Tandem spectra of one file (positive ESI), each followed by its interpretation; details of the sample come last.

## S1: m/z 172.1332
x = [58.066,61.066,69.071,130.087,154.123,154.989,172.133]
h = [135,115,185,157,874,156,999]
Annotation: Likely formula C9H17NO2 ([M+H]+, ion C9H18NO2+). Retention 0.1 min. Collision energy 30.
Fragment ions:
  m/z 172.133 C9H18NO2+ (precursor)
  m/z 154.123 C9H16NO+ (loss of H2O)
  m/z 130.087 C6H12NO2+ (loss of C3H6)
  m/z 69.071 C5H9+
  m/z 58.066 C3H8N+

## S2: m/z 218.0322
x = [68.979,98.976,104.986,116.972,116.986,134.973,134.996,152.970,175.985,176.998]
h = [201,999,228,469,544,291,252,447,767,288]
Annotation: Likely inorganic or metal-containing ion. The spectrum may be mixed. Retention 0.1 min. Collision energy 30.

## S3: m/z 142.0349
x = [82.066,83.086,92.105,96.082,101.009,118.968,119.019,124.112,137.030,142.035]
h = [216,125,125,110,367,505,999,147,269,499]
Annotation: No confident match or formula. The spectrum may be mixed. Retention 0.1 min. Collision energy 30.

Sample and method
Species: Homo sapiens
Instrument: Thermo Q Exactive Orbitrap
Study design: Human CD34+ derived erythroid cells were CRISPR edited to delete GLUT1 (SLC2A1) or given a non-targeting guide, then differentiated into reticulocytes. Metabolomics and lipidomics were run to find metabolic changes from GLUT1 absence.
Sample metadata: extract: MeOH:MeCN:H2O (5:3:2); material: cultured CD34+-derived reticulocytes; method: lipidomics, positive mode
Study: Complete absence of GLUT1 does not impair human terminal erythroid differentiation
